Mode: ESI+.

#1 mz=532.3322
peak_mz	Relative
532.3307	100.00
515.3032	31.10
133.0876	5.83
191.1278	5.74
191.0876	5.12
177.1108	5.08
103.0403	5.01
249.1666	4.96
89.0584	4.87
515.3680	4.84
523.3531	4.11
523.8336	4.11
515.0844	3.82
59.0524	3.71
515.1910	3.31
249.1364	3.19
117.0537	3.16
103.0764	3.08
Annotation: Small ions: 117.0537 C5H9O3+, 103.0764 C5H11O2+. Observed at 0.4 min.

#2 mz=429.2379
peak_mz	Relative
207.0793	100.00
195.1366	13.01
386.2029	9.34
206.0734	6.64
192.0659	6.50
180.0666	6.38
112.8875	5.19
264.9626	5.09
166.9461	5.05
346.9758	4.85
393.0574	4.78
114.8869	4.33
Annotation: Fragment formulas: 207.0793 C15H11O+, 195.1366 C12H19O2+, 192.0659 C10H10NO3+, 180.0666 C9H10NO3+. Tentative composition C24H33N2O5+. Estimated probability 0.55. Observed at 0.4 min.

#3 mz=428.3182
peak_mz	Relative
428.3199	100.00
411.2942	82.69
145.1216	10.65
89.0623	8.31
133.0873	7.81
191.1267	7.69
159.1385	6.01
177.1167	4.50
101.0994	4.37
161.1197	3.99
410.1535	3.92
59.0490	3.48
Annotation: Mass differences fit NH3 to 411.2942. Fragment formulas: 411.2942 C20H43O8+, 191.1267 C9H19O4+, 159.1385 C9H19O2+, 145.1216 C8H17O2+, 59.0490 C3H7O+. Tentatively CCCCOCCOCCOCCOCCOCCOCCOCCOCC (C20H42O8, [M+NH4]+). Estimated probability 0.52. Observed at 0.5 min.
Possible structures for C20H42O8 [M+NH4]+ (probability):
  0.52 CCCCOCCOCCOCCOCCOCCOCCOCCOCC
  0.48 other

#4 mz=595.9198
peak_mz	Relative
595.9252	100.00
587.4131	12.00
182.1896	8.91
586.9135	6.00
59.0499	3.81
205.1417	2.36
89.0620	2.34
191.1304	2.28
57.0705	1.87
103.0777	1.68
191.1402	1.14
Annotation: Small ions: 59.0499 C3H7O+, 57.0705 C4H9+. Observed at 0.6 min.

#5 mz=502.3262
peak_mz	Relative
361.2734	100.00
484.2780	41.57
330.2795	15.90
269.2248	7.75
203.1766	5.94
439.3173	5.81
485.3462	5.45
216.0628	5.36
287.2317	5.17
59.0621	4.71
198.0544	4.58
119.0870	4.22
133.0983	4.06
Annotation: Tentative composition C26H49NO6P+. Another ion of the same compound would help confirm this. Estimated probability 0.70. Observed at 1.4 min.

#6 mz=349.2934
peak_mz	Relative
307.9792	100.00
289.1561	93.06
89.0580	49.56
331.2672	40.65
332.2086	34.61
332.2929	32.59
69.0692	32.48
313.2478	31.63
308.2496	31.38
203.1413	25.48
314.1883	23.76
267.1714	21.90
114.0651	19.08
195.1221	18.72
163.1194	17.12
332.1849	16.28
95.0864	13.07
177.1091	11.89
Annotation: Small ions: 114.0651 C4H8N3O+, 95.0864 C7H11+, 69.0692 C5H9+. Observed at 1.5 min.

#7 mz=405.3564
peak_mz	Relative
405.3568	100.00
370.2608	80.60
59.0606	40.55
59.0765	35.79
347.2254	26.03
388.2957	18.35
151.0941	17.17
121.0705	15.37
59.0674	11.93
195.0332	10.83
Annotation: Tentative composition C23H49O5+. Another ion of the same compound would help confirm this. Observed at 2.9 min.

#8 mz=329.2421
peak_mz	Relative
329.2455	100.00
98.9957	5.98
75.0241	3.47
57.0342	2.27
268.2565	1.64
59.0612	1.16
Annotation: Candidate ion formulas, none certain: C17H33N2O4+, score 0.63. The first would be C17H32N2O4 as [M+H]+. Assuming C17H33N2O4+: fragment formulas: 59.0612 C2H7N2+, 57.0342 C3H5O+. Observed at 3.3 min.

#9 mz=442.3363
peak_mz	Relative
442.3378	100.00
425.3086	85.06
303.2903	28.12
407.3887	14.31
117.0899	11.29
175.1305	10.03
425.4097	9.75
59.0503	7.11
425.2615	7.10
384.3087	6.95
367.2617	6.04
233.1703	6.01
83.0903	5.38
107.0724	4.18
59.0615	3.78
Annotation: Mass differences fit NH3 to 425.3086. Small ions: 59.0503 C3H7O+. Observed at 4.1 min.

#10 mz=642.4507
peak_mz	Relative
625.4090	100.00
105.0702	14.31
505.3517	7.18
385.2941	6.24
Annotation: Small ions: 105.0702 C8H9+. Candidate ion formulas, none certain: C35H65NO7P+, score 0.10. Observed at 5.1 min.

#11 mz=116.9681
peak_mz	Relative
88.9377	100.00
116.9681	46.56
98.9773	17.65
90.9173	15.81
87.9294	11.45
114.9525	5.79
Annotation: Likely inorganic or metal-containing ion. Estimated probability 0.80. Observed at 7.8 min.

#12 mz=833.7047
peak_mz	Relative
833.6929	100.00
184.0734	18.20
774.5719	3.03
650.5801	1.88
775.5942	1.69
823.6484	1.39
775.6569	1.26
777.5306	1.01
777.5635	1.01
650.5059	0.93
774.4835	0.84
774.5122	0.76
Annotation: Ion C47H98N2O7P+, likely [M+H]+ of C47H97N2O7P; structure open. This scan alone may not settle the call. Estimated probability 0.85. Observed at 8.1 min.

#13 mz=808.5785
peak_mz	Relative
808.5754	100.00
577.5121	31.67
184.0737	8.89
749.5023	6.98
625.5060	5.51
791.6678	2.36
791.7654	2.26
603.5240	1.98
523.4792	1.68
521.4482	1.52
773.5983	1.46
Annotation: Mass differences fit C3H9N to 749.5023. A weak lead: PC 38:6, C46H80NO8P, [M+H]+. What was isolated is the M+2 isotope of that ion. Estimated probability 0.51. Observed at 9.7 min.

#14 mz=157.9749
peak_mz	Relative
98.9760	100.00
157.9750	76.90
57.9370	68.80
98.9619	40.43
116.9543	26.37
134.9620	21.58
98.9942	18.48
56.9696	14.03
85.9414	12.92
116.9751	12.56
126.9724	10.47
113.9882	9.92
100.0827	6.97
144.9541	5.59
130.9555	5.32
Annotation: Likely inorganic or metal-containing ion. Estimated probability 0.80. Observed at 9.8 min.

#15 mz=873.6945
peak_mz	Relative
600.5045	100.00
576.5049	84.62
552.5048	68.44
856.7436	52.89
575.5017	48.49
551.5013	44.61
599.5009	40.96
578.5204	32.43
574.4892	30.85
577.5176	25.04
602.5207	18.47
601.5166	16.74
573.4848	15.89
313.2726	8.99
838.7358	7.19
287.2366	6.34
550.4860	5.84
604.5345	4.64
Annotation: Tentative composition C55H94NaO6+. The call may need more than this one scan. Estimated probability 0.66. Observed at 10.4 min.

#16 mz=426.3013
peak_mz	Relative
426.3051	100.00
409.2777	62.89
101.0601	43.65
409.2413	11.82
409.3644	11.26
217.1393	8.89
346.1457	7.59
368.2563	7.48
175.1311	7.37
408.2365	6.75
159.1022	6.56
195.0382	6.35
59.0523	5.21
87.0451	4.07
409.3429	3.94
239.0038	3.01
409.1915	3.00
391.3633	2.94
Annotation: Mass differences fit NH3 to 409.2777. Small ions: 159.1022 C8H15O3+, 87.0451 C4H7O2+. Candidate ion formulas, none certain: C24H44NO3S+, score 0.37. Observed at 11.4 min.

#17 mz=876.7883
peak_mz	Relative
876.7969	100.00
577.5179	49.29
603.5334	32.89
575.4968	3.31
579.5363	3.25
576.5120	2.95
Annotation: Tentative composition C55H104NO6+. Observed at 16.2 min.

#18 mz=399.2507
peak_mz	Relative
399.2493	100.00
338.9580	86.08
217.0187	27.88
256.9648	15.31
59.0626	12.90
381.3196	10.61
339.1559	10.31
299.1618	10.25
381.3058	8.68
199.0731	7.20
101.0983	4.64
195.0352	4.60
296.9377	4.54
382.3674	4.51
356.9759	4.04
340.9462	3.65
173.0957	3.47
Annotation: Fragments: 299.1618 C12H28O6P+, 199.0731 C6H16O5P+, 173.0957 C12H13O+. Tentative composition C18H40O7P+. Observed at 16.3 min.

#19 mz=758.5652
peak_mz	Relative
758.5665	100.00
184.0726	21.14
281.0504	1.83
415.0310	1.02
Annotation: Probably PC 34:2, C42H80NO8P, as [M+H]+. This scan alone may not settle the call. Estimated probability 0.79. Observed at 17.8 min.

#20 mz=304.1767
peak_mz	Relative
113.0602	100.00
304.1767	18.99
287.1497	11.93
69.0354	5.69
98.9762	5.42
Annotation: Mass differences fit NH3 to 287.1497. Small ions: 113.0602 C6H9O2+. Candidate ion formulas, none certain: C14H26NO6+, score 0.14. Observed at 18.8 min.

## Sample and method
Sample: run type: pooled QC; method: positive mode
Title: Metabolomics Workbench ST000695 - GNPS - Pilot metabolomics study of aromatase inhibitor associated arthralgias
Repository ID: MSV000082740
